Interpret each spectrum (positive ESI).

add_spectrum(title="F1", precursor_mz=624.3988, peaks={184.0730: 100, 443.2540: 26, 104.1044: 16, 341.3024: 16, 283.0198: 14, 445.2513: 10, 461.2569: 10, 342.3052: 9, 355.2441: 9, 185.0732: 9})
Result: Tentatively the lipid LPC 26:6 (C34H58NO7P, [M+H]+). Elutes at 406 s.
Assigned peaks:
- m/z 443.2540 C23H40O6P+
- m/z 341.3024 C21H41O3+
- m/z 184.0730 C5H15NO4P+

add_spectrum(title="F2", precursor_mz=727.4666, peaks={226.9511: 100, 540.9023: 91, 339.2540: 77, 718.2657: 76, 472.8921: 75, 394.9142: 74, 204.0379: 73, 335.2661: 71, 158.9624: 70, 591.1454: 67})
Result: Best ion formula, uncertain: C41H69NaO7P+. Another ion of the same compound would help confirm this. Much of the strong signal is not assigned to this ion. Elutes at 599 s.

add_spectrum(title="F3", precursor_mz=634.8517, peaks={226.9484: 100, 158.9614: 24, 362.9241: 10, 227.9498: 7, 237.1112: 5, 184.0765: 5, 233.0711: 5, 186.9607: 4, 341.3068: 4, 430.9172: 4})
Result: Reads as inorganic or metal-containing ion. Elutes at 593 s.

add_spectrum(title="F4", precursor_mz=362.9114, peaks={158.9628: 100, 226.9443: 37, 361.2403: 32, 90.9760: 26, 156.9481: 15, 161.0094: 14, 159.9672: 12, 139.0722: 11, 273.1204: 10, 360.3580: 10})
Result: Reads as inorganic or metal-containing ion. A better scan would help confirm this. Elutes at 580 s.

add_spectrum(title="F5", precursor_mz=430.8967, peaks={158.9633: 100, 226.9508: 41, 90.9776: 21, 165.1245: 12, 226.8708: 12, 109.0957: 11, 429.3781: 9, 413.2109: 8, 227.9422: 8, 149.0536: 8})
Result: Reads as inorganic or metal-containing ion. Elutes at 583 s.

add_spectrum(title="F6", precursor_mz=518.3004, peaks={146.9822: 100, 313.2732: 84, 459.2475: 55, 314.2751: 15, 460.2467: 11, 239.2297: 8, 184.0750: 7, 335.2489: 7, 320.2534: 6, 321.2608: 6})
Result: Best ion formula, uncertain: C25H44NO10+. The call may need more than this one scan. Elutes at 368 s.
Assigned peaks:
- m/z 313.2732 C19H37O3+
- m/z 184.0750 C12H10NO+

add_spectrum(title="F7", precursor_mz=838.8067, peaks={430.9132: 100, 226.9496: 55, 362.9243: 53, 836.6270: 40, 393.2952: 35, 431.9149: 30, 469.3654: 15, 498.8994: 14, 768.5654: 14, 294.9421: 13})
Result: Reads as salt cluster ion (C9H11N2O25Na11K+). A better scan would help confirm this. Elutes at 607 s.

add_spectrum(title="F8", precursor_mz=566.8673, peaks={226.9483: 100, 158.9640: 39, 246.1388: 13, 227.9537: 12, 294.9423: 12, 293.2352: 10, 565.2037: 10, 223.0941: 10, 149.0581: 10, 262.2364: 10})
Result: Reads as inorganic or metal-containing ion. A better scan would help confirm this. Elutes at 559 s.

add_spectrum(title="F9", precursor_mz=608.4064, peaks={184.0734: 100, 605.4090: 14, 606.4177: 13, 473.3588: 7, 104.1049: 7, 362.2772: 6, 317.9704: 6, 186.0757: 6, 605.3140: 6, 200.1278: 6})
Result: Tentatively the lipid LPC 26:5 (C34H60NO7P, [M+H-H2O]+). Elutes at 444 s.
Assigned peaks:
- m/z 200.1278 C10H18NO3+
- m/z 184.0734 C5H15NO4P+

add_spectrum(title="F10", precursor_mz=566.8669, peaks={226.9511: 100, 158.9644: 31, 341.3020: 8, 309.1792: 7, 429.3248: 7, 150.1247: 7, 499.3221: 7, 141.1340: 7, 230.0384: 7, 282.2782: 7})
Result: Reads as inorganic or metal-containing ion. A better scan would help confirm this. Elutes at 589 s.

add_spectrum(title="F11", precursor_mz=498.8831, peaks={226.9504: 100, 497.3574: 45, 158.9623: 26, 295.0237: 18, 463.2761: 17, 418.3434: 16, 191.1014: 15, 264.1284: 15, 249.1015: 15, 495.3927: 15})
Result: Reads as inorganic or metal-containing ion. A better scan would help confirm this. Elutes at 527 s.

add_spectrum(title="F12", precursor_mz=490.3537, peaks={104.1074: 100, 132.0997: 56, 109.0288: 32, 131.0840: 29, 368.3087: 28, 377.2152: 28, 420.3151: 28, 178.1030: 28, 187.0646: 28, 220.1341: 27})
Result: Best ion formula, uncertain: C29H48NO5+. A better scan would help confirm this. Elutes at 377 s.
Assigned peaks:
- m/z 420.3151 C25H42NO4+ loss of C4H6O
- m/z 220.1341 C13H18NO2+
- m/z 131.0840 C10H11+
- m/z 109.0288 C6H5O2+
- m/z 104.1074 C5H14NO+

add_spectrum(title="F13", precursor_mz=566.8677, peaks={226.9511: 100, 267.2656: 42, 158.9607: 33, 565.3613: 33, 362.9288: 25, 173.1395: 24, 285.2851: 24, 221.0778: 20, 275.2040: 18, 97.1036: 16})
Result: Reads as inorganic or metal-containing ion. A better scan would help confirm this. Elutes at 537 s.

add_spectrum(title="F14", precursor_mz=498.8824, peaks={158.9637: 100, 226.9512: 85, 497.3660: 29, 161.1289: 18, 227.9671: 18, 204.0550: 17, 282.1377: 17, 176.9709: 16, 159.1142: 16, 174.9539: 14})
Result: Reads as inorganic or metal-containing ion. A better scan would help confirm this. Elutes at 587 s.

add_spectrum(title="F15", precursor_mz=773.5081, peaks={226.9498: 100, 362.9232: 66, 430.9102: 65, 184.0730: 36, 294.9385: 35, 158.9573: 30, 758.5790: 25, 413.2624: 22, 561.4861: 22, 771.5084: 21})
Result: Tentatively the lipid PS 34:4 (C40H70NO10P, [M+NH4]+). Elutes at 567 s.

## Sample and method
Organism: Acropora yongei
MS platform: maXis
Material: coral tissue extract
Method: C18 UPLC, positive ESI, maXis Q-TOF
Extract: 70% methanol
Study: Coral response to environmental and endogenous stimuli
